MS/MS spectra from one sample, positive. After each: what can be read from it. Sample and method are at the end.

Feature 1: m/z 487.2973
57.0704 36 C4H9+
98.9841 7 H4O4P+
263.0466 37 C13H12O4P+
315.2677 5 C22H35O+ loss of C7H9O3P
319.1092 51 C17H20O4P+ loss of C12H24
375.1718 100 C21H28O4P+ loss of C8H16
431.2345 17 C25H36O4P+ loss of C4H8
Best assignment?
[M+H]+ of C29H43O4P; best candidate, uncertain: CC(C)(C)c1cc2c(c(C(C)(C)C)c1)OP(=O)(O)Oc1c(cc(C(C)(C)C)cc1C(C)(C)C)C2. Class: Organic phosphoric acids and derivatives. RT 6.5 min.
Structure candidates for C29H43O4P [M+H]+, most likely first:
0.52 CC(C)(C)c1cc2c(c(C(C)(C)C)c1)OP(=O)(O)Oc1c(cc(C(C)(C)C)cc1C(C)(C)C)C2
0.04 CC(C)(C)c1ccc2c(C(C)(C)C)c1Cc1c(C(C)(C)C)ccc(c1C(C)(C)C)OP(=O)(O)O2
0.04 COP1(=O)Oc2c(cc(C(C)(C)C)cc2C(C)(C)C)-c2cc(C(C)(C)C)cc(C(C)(C)C)c2O1
0.04 CC(C)(C)c1cc2c(c(C(C)(C)C)c1)Cc1c(cc(C(C)(C)C)cc1C(C)(C)C)OP(=O)(O)O2
0.36 other

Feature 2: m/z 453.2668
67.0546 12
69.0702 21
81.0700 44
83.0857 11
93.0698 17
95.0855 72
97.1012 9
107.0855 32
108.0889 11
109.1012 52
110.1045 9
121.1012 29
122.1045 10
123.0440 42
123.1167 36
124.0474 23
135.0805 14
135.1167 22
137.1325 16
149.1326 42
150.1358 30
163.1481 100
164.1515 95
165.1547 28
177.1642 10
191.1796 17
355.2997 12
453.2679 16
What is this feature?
Fragments with one fitting formula: 163.1481 C12H19+, 137.1325 C10H17+, 135.0805 C9H11O+, 123.0440 C7H7O2+, 109.1012 C8H13+, 107.0855 C8H11+, 97.1012 C7H13+, 95.0855 C7H11+, 93.0698 C7H9+, 83.0857 C6H11+, 81.0700 C6H9+, 69.0702 C5H9+, 67.0546 C5H7+. RT 6.6 min.

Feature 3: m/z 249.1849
57.0704 17 C4H9+ loss of C12H16O2
137.0596 11 C8H9O2+ loss of C8H16
193.1222 74 C12H17O2+ loss of C4H8
249.1848 100 precursor
Which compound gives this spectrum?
Likely 3',5'-Bis(tert-butyl)-4'-hydroxyacetophenone, CC(=O)c1cc(C(C)(C)C)c(O)c(C(C)(C)C)c1 (C16H24O2, [M+H]+). RT 6.4 min.
Structure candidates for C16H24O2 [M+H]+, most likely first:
0.76 3',5'-Bis(tert-butyl)-4'-hydroxyacetophenone, CC(=O)c1cc(C(C)(C)C)c(O)c(C(C)(C)C)c1
0.03 1-(3,5-ditert-butyl-2-hydroxyphenyl)ethanone, CC(=O)c1cc(C(C)(C)C)cc(C(C)(C)C)c1O
0.03 7-tert-butyl-2,2,8-trimethyl-3,4-dihydrochromen-6-ol, Cc1c2c(cc(O)c1C(C)(C)C)CCC(C)(C)O2
0.18 other

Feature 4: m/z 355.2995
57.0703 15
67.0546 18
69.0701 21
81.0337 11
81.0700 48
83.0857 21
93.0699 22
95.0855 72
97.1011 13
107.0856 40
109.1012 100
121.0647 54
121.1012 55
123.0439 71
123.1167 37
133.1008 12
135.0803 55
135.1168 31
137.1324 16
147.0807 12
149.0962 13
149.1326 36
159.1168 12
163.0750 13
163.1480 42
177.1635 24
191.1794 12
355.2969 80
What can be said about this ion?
Fragments with one fitting formula: 163.1480 C12H19+, 159.1168 C12H15+, 149.0962 C10H13O+, 137.1324 C10H17+, 135.0803 C9H11O+, 133.1008 C10H13+, 123.0439 C7H7O2+, 121.0647 C8H9O+, 109.1012 C8H13+, 107.0856 C8H11+, 97.1011 C7H13+, 95.0855 C7H11+, 93.0699 C7H9+, 83.0857 C6H11+, 81.0700 C6H9+, 81.0337 C5H5O+, 69.0701 C5H9+, 67.0546 C5H7+, 57.0703 C4H9+. RT 6.4 min.

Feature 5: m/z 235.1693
57.0703 21 C4H9+ loss of C11H14O2
123.0439 3 C7H7O2+ loss of C8H16
179.1065 28 C11H15O2+ loss of C4H8
235.1692 100 precursor
What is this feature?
Likely 3,5-Ditert-butyl-4-hydroxybenzaldehyde, CC(C)(C)c1cc(C=O)cc(C(C)(C)C)c1O (C15H22O2, [M+H]+). RT 6.3 min.
Structure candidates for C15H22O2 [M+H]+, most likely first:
0.88 3,5-Ditert-butyl-4-hydroxybenzaldehyde, CC(C)(C)c1cc(C=O)cc(C(C)(C)C)c1O
0.06 3,5-Di-tert-butylsalicylaldehyde, CC(C)(C)c1cc(C=O)c(O)c(C(C)(C)C)c1
0.06 other

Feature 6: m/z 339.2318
67.0546 12 C5H7+
69.0702 27 C5H9+
81.0700 37 C6H9+
83.0857 19 C6H11+
95.0855 42 C7H11+
97.1011 15 C7H13+
100.0756 52
107.0856 19 C8H11+
109.1011 37 C8H13+
119.0855 17 C9H11+
121.1011 20
123.0440 85 C7H7O2+
123.1167 21
135.1167 14
137.0595 18 C8H9O2+
147.1168 14 C11H15+ loss of C12H16O2
149.0596 30 C9H9O2+ loss of C14H22
149.1324 14
161.0596 15 C10H9O2+ loss of C13H22
161.1322 15 C12H17+ loss of C11H14O2
163.0753 20 C10H11O2+ loss of C13H20
163.1479 15 C12H19+ loss of C11H12O2
175.1482 18 C13H19+ loss of C10H12O2
177.0910 27 C11H13O2+ loss of C12H18
215.1068 39 C14H15O2+ loss of C9H16
217.1949 13 C16H25+ loss of C7H6O2
229.1221 18 C15H17O2+ loss of C8H14
339.2318 100 precursor
Which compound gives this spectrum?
Best ion formula, uncertain: C23H31O2+. RT 6.3 min.

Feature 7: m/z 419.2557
55.0548 7 C4H7+
57.0703 5 C4H9+
67.0546 11 C5H7+
69.0702 18 C5H9+
81.0700 17 C6H9+
83.0856 14 C6H11+
93.0699 5 C7H9+
95.0855 23 C7H11+
97.0649 4 C6H9O+
97.1011 14 C7H13+
98.9841 36 H4O4P+
107.0857 6 C8H11+
109.1010 13 C8H13+
111.0805 5 C7H11O+
111.1171 6 C8H15+
112.9996 9 CH6O4P+
121.1009 15
123.1168 5
135.1167 13
149.1326 6
155.0103 100 C3H8O5P+
163.1482 4 C12H19+
169.0261 21 C4H10O5P+
247.2420 8 C18H31+ loss of C3H9O6P
265.2525 16 C18H33O+ loss of C3H7O5P
Identity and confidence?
[M+H]+ of C21H39O6P; a weak lead is CPA(18:1(9Z)/0:0), CCCCCCCCC=CCCCCCCCC(=O)OCC1COP(=O)(O)O1 or something close to it. Class: Glycerophospholipids. RT 6.4 min.

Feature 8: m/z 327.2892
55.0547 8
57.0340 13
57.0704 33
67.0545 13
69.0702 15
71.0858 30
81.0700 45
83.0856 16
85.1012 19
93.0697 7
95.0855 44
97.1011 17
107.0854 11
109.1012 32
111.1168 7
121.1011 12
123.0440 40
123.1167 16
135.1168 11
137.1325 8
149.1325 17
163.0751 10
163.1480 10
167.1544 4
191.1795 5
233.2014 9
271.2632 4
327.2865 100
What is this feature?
Fragments with one fitting formula: 137.1325 C10H17+, 123.0440 C7H7O2+, 111.1168 C8H15+, 109.1012 C8H13+, 107.0854 C8H11+, 97.1011 C7H13+, 95.0855 C7H11+, 93.0697 C7H9+, 85.1012 C6H13+, 83.0856 C6H11+, 81.0700 C6H9+, 71.0858 C5H11+, 69.0702 C5H9+, 67.0545 C5H7+, 57.0704 C4H9+, 57.0340 C3H5O+, 55.0547 C4H7+. RT 6.4 min.

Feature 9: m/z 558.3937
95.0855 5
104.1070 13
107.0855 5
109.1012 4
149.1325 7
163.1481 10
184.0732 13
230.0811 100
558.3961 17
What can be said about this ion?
Ranked ion formulas (unconfirmed): C37H52NO3+ (score 0.77, explains 92%). Assuming C37H52NO3+: main product ions: 230.0811 C13H12NO3+, 163.1481 C12H19+, 109.1012 C8H13+, 107.0855 C8H11+, 104.1070 C5H14NO+, 95.0855 C7H11+. RT 6.4 min.

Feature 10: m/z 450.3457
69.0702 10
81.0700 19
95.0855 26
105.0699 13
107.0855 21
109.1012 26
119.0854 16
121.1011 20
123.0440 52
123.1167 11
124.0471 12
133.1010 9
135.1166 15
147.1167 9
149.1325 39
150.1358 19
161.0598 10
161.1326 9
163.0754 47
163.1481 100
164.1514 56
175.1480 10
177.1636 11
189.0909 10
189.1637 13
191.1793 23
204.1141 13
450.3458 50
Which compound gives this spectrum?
Best ion formula, uncertain: C31H45O2+. The selected precursor is its M+1 isotope peak. RT 6.6 min.

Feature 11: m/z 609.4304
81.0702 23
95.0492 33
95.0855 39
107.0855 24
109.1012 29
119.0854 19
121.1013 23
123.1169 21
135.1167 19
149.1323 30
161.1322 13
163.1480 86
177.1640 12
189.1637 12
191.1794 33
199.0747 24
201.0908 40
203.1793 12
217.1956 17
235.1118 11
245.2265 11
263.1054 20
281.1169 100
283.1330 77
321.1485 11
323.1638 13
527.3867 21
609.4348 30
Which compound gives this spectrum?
Ranked ion formulas (unconfirmed): C42H57O3+ (score 0.73, explains 96%). Top candidate: [M+H]+ of C42H56O3. Assuming C42H57O3+: fragment formulas: 527.3867 C37H51O2+, 323.1638 C21H23O3+, 321.1485 C21H21O3+, 283.1330 C18H19O3+, 281.1169 C18H17O3+, 245.2265 C18H29+, 235.1118 C17H15O+, 217.1956 C16H25+, 203.1793 C15H23+, 201.0908 C13H13O2+, 199.0747 C13H11O2+, 191.1794 C14H23+, 189.1637 C14H21+, 177.1640 C13H21+, 163.1480 C12H19+, 161.1322 C12H17+, 119.0854 C9H11+, 109.1012 C8H13+, 107.0855 C8H11+, 95.0855 C7H11+, 95.0492 C6H7O+, 81.0702 C6H9+. RT 6.3 min.

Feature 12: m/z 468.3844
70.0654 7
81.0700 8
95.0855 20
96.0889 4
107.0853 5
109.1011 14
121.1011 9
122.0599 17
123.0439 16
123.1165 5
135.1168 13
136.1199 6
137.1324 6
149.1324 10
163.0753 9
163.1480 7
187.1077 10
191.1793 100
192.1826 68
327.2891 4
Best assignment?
Fragments with one fitting formula: 163.1480 C12H19+, 137.1324 C10H17+, 123.0439 C7H7O2+, 122.0599 C7H8NO+, 109.1011 C8H13+, 107.0853 C8H11+, 95.0855 C7H11+, 81.0700 C6H9+, 70.0654 C4H8N+. RT 6.4 min.

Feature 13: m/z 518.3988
70.0654 45 C4H8N+
81.0700 24 C6H9+
95.0855 37 C7H11+
107.0853 15 C8H11+
109.1012 53 C8H13+
119.0854 22 C9H11+
121.1010 19
123.0439 54 C7H7O2+
123.1166 20
133.1009 8 C10H13+
135.1165 20
137.0600 11 C8H9O2+
147.1167 10 C11H15+
149.0593 12 C9H9O2+
149.1324 33
161.0598 8 C10H9O2+
163.0753 23 C10H11O2+
163.1479 83 C12H19+
177.0905 8 C11H13O2+
177.1633 8 C13H21+
189.0910 34 C12H13O2+
189.1631 15 C14H21+
190.0859 76 C11H12NO2+
191.1793 34 C14H23+
203.1792 8 C15H23+
205.1948 11 C15H25+
449.3412 18 C31H45O2+ loss of C4H7N
518.3986 100 precursor
Best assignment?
Best ion formula, uncertain: C35H52NO2+. RT 6.2 min.

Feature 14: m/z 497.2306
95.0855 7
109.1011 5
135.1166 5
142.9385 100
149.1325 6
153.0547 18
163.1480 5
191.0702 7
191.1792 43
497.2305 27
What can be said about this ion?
Fragments with one fitting formula: 163.1480 C12H19+, 153.0547 C8H9O3+, 109.1011 C8H13+, 95.0855 C7H11+. RT 6.4 min.

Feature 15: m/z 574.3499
60.0812 7 C3H10N+
86.0965 22 C5H12N+
104.1069 87 C5H14NO+
124.9998 6 C2H6O4P+
184.0732 100 C5H15NO4P+
574.3488 5 precursor
What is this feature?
Best ion formula, uncertain: C29H53NO8P+. RT 6.3 min.

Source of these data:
Source given for the study: environmental samples
Instrument: Q Exactive
Run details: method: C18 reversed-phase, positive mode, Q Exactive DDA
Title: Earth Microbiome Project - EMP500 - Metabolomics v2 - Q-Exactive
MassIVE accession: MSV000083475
